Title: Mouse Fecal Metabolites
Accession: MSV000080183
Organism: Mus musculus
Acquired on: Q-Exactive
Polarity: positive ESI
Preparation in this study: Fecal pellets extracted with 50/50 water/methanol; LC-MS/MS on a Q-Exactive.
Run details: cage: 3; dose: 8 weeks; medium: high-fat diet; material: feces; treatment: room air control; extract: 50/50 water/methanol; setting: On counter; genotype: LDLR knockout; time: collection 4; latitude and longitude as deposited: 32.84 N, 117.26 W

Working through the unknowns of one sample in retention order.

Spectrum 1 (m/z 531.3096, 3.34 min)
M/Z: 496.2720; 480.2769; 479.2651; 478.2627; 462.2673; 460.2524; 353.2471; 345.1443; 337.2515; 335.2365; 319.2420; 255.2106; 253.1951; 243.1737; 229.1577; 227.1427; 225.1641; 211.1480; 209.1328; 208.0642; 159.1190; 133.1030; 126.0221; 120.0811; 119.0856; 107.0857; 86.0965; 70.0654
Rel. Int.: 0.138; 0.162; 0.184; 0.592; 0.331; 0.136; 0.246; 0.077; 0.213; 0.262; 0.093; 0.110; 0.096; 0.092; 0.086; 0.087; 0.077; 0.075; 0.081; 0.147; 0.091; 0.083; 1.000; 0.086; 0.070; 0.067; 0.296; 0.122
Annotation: Best ion formula, uncertain: C26H47N2O7S+. Estimated probability 0.67.
Chance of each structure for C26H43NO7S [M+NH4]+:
  CC(CCC(=O)NCCS(=O)(=O)O)C1CCC2C3C(=O)C(O)C4CC(O)CCC4(C)C3CCC12C (in silico): 14%
  other: 86%
Peak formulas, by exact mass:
  496.2720 = C26H42NO6S+ loss of H2O + NH3
  478.2627 = C26H40NO5S+ loss of 2 H2O + NH3
  460.2524 = C26H38NO4S+ loss of H9NO3
  255.2106 = C19H27+
  253.1951 = C19H25+
  243.1737 = C17H23O+
  229.1577 = C16H21O+
  227.1427 = C16H19O+
  225.1641 = C17H21+
  211.1480 = C16H19+
  208.0642 = C7H14NO4S+
  126.0221 = C2H8NO3S+
  120.0811 = C8H10N+
  119.0856 = C9H11+
  107.0857 = C8H11+
  86.0965 = C5H12N+
  70.0654 = C4H8N+

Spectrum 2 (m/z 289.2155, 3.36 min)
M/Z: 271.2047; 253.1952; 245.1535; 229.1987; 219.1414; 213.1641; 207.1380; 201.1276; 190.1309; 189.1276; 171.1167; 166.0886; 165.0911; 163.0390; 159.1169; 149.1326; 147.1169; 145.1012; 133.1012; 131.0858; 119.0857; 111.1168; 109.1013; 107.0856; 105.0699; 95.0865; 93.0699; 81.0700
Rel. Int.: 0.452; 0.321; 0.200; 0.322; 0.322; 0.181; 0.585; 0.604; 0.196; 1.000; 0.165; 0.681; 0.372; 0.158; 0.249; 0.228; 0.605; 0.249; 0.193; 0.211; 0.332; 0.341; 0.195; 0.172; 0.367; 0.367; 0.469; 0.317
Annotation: Best ion formula, uncertain: C19H29O2+. A better scan would help confirm this. Estimated probability 0.86.
Peak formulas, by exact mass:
  271.2047 = C19H27O+ loss of H2O
  253.1952 = C19H25+ loss of 2 H2O
  245.1535 = C16H21O2+ loss of C3H8
  213.1641 = C16H21+ loss of C3H8O2
  207.1380 = C13H19O2+ loss of C6H10
  201.1276 = C14H17O+ loss of C5H12O
  189.1276 = C13H17O+
  171.1167 = C13H15+
  165.0911 = C10H13O2+
  159.1169 = C12H15+
  149.1326 = C11H17+
  147.1169 = C11H15+
  145.1012 = C11H13+
  133.1012 = C10H13+
  131.0858 = C10H11+
  119.0857 = C9H11+
  111.1168 = C8H15+
  109.1013 = C8H13+
  107.0856 = C8H11+
  105.0699 = C8H9+
  95.0865 = C7H11+
  93.0699 = C7H9+
  81.0700 = C6H9+

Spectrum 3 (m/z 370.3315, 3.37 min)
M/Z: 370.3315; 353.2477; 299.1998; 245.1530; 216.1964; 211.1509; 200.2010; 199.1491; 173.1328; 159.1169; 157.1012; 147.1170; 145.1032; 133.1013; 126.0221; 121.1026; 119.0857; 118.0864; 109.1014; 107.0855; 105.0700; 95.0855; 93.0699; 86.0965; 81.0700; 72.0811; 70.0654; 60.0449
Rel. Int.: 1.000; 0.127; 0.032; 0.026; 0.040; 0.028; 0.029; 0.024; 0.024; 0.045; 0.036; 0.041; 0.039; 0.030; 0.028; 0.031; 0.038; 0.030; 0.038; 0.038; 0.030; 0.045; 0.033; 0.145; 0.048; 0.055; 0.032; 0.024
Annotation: Best ion formula, uncertain: C22H44NO3+. Estimated probability 0.75.
Peak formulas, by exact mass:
  370.3315 = C22H44NO3+ precursor
  216.1964 = C12H26NO2+
  200.2010 = C12H26NO+
  199.1491 = C15H19+
  173.1328 = C13H17+
  159.1169 = C12H15+
  157.1012 = C12H13+
  147.1170 = C11H15+
  133.1013 = C10H13+
  119.0857 = C9H11+
  118.0864 = C5H12NO2+
  109.1014 = C8H13+
  107.0855 = C8H11+
  105.0700 = C8H9+
  95.0855 = C7H11+
  93.0699 = C7H9+
  86.0965 = C5H12N+
  81.0700 = C6H9+
  72.0811 = C4H10N+
  70.0654 = C4H8N+
  60.0449 = C2H6NO+

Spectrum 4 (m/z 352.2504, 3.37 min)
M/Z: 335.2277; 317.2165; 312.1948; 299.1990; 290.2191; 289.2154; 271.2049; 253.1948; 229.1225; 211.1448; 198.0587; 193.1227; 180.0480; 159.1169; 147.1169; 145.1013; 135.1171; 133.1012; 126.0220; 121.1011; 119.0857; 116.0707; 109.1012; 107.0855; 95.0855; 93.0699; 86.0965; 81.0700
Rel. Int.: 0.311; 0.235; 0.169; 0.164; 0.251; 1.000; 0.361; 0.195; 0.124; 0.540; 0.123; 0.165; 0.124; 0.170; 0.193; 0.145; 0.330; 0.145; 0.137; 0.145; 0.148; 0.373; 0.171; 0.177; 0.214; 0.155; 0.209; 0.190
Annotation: Best ion formula, uncertain: C20H34NO4+. Estimated probability 0.58.
Peak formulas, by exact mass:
  299.1990 = C20H27O2+ loss of 2 H2O + NH3
  289.2154 = C19H29O2+ loss of CH5NO2
  271.2049 = C19H27O+ loss of CH7NO3
  253.1948 = C19H25+ loss of CH9NO4
  193.1227 = C12H17O2+
  159.1169 = C12H15+
  147.1169 = C11H15+
  145.1013 = C11H13+
  135.1171 = C10H15+
  133.1012 = C10H13+
  121.1011 = C9H13+
  119.0857 = C9H11+
  109.1012 = C8H13+
  107.0855 = C8H11+
  95.0855 = C7H11+
  93.0699 = C7H9+
  81.0700 = C6H9+

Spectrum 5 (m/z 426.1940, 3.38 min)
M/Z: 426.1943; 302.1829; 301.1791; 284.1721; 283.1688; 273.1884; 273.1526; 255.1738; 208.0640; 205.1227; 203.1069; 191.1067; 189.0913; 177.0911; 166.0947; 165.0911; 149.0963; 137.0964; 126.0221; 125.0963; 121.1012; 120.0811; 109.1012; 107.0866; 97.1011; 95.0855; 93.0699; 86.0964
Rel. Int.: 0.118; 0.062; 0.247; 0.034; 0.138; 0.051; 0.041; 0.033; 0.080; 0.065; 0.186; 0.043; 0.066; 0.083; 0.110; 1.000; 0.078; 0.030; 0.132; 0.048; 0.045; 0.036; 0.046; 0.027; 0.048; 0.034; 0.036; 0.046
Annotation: C21H32NO6S+; most likely C21H31NO6S as [M+H]+. No structure assigned. Estimated probability 0.83.
Peak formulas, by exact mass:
  426.1943 = C21H32NO6S+ precursor
  301.1791 = C19H25O3+
  283.1688 = C19H23O2+
  273.1884 = C15H29O2S+
  273.1526 = C14H25O3S+
  208.0640 = C7H14NO4S+
  205.1227 = C13H17O2+
  203.1069 = C13H15O2+
  191.1067 = C12H15O2+
  189.0913 = C12H13O2+
  177.0911 = C11H13O2+
  165.0911 = C10H13O2+
  149.0963 = C10H13O+
  126.0221 = C2H8NO3S+
  125.0963 = C8H13O+
  121.1012 = C9H13+
  109.1012 = C8H13+
  97.1011 = C7H13+
  86.0964 = C5H12N+

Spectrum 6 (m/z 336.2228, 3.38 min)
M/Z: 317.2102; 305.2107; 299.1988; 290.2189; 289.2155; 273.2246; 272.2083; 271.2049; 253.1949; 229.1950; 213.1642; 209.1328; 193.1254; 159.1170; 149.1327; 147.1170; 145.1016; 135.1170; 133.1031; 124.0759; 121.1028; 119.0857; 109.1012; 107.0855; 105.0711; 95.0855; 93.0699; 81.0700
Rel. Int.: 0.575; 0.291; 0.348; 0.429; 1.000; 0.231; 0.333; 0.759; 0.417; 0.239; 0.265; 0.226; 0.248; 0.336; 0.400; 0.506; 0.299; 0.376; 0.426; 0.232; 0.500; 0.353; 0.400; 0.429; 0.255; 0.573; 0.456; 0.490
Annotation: Best ion formula, uncertain: C20H31O4+. What was isolated is the M+1 isotope of that ion. Estimated probability 0.89.

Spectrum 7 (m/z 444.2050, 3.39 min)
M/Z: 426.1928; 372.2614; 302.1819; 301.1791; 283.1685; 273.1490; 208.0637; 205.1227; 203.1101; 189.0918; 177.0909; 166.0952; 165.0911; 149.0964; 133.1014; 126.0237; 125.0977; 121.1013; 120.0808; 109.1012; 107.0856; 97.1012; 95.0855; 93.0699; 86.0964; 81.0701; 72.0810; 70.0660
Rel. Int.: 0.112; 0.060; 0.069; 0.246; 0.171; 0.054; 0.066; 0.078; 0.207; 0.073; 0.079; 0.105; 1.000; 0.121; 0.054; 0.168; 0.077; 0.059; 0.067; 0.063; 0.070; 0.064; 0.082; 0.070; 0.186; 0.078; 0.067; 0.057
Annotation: Fragments with one fitting formula: 133.1014 C10H13+, 121.1013 C9H13+, 120.0808 C8H10N+, 109.1012 C8H13+, 107.0856 C8H11+, 97.1012 C7H13+, 95.0855 C7H11+, 93.0699 C7H9+, 86.0964 C5H12N+, 81.0701 C6H9+, 72.0810 C4H10N+, 70.0660 C4H8N+.

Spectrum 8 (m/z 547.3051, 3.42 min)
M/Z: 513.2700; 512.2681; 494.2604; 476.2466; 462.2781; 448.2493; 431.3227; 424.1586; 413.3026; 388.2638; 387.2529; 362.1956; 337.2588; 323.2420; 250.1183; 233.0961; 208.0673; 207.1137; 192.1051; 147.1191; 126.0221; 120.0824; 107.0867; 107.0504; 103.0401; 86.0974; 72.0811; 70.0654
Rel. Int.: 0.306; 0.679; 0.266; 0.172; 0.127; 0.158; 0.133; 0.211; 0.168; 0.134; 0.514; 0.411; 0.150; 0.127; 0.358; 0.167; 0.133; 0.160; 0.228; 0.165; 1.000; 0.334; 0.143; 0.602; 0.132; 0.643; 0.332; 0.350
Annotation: Best ion formula, uncertain: C26H47N2O8S+. Another ion of the same compound would help confirm this. Estimated probability 0.82.
Peak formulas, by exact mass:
  512.2681 = C26H42NO7S+ loss of H2O + NH3
  494.2604 = C26H40NO6S+ loss of 2 H2O + NH3
  476.2466 = C26H38NO5S+ loss of H9NO3
  413.3026 = C22H41N2O5+
  387.2529 = C24H35O4+
  337.2588 = C17H37O6+
  208.0673 = C10H12N2OS+•
  207.1137 = C11H15N2O2+
  192.1051 = C8H18NO2S+
  126.0221 = C2H8NO3S+
  103.0401 = C4H7O3+
  86.0974 = C5H12N+
  72.0811 = C4H10N+
  70.0654 = C4H8N+

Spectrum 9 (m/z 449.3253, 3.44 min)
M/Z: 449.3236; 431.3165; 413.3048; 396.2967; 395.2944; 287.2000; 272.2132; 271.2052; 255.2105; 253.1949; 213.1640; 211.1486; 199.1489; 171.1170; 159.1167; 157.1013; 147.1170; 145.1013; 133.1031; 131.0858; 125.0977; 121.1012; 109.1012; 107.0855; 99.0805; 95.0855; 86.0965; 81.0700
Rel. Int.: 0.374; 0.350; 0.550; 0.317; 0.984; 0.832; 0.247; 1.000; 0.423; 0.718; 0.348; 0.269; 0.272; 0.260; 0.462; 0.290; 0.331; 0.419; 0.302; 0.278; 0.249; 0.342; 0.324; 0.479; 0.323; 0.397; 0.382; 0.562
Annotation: Precursor loses H2O to 431.3165, 2 H2O to 413.3048, 3 H2O to 395.2944. Fragments with one fitting formula: 171.1170 C13H15+, 159.1167 C12H15+, 157.1013 C12H13+, 147.1170 C11H15+, 145.1013 C11H13+, 131.0858 C10H11+, 121.1012 C9H13+, 109.1012 C8H13+, 107.0855 C8H11+, 95.0855 C7H11+, 86.0965 C5H12N+, 81.0700 C6H9+.

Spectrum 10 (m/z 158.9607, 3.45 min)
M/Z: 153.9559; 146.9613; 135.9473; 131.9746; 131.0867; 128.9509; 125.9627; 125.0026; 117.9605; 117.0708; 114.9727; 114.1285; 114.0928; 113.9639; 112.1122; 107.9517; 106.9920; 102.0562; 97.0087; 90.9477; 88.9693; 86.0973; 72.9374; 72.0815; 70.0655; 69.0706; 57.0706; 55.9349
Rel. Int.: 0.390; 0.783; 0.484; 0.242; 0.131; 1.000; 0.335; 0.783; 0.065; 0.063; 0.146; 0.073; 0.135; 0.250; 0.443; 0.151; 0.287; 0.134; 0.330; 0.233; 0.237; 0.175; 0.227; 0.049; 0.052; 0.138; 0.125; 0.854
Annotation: Reads as inorganic or metal-containing ion. Estimated probability 0.80.

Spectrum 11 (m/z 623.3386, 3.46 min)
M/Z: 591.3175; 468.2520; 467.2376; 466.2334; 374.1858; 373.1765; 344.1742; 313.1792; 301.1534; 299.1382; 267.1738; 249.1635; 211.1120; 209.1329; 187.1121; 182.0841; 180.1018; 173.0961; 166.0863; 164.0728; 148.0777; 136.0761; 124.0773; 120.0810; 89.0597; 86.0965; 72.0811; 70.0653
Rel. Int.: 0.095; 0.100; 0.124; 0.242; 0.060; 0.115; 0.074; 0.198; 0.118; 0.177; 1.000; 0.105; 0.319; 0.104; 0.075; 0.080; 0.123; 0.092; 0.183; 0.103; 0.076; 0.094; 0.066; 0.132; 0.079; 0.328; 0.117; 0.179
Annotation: Fragments with one fitting formula: 136.0761 C8H10NO+, 120.0810 C8H10N+, 89.0597 C4H9O2+, 86.0965 C5H12N+, 72.0811 C4H10N+, 70.0653 C4H8N+.

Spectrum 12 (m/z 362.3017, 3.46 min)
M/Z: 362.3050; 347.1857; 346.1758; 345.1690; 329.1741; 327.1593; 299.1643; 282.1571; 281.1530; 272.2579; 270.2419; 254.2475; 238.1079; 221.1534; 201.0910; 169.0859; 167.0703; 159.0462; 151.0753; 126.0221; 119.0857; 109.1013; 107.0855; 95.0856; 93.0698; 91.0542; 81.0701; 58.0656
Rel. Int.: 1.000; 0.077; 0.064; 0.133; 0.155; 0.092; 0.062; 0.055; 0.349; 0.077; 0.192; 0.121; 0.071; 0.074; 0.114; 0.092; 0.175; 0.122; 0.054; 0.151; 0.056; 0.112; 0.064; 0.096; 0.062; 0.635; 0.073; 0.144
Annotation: Fragments with one fitting formula: 119.0857 C9H11+, 109.1013 C8H13+, 107.0855 C8H11+, 95.0856 C7H11+, 93.0698 C7H9+, 91.0542 C7H7+, 81.0701 C6H9+, 58.0656 C3H8N+.

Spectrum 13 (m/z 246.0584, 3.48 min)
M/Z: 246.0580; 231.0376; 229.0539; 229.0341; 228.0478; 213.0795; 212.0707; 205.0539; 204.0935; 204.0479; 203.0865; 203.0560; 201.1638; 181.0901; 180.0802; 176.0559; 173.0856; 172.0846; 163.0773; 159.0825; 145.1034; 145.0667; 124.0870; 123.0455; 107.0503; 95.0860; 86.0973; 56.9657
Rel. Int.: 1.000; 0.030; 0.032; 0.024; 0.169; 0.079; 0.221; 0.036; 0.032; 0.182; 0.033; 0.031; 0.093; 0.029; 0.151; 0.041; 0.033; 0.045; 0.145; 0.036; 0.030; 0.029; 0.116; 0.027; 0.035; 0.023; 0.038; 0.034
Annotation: Best ion formula, uncertain: C13H12NO2S+.

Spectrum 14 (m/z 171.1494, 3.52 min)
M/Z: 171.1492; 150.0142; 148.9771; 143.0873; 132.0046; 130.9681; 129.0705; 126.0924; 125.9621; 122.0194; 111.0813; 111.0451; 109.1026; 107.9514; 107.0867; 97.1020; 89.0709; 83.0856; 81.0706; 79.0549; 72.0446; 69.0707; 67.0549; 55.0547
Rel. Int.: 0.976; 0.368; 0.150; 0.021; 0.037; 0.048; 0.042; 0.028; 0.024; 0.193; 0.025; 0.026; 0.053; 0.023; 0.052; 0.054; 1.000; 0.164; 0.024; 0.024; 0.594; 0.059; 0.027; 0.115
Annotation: Tentatively 3-Cyclohexyl-1,1-dimethylurea, CN(C)C(=O)NC1CCCCC1 (C9H18N2O, [M+H]+). Estimated probability 0.62.
Chance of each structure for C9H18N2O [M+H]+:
  3-Cyclohexyl-1,1-dimethylurea, CN(C)C(=O)NC1CCCCC1: 62%
  other: 38%
Peak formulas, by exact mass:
  171.1492 = C9H19N2O+ precursor
  97.1020 = C7H13+ loss of C2H6N2O
  89.0709 = C3H9N2O+ loss of C6H10
  83.0856 = C6H11+ loss of C3H8N2O
  72.0446 = C3H6NO+ loss of C6H13N
  69.0707 = C5H9+
  55.0547 = C4H7+

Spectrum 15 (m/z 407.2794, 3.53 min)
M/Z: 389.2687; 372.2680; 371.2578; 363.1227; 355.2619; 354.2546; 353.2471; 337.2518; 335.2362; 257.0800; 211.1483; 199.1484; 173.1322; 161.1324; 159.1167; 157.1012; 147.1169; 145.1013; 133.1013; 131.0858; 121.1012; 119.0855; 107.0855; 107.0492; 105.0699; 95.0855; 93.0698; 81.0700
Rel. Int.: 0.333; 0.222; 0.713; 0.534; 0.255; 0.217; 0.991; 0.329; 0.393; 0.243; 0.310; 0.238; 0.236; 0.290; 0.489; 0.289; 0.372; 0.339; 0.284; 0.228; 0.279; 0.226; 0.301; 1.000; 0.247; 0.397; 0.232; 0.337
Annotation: Precursor loses H2O to 389.2687, 2 H2O to 371.2578, 3 H2O to 353.2471. Fragments with one fitting formula: 173.1322 C13H17+, 161.1324 C12H17+, 159.1167 C12H15+, 157.1012 C12H13+, 147.1169 C11H15+, 145.1013 C11H13+, 133.1013 C10H13+, 131.0858 C10H11+, 121.1012 C9H13+, 119.0855 C9H11+, 107.0855 C8H11+, 105.0699 C8H9+, 95.0855 C7H11+, 93.0698 C7H9+, 81.0700 C6H9+.
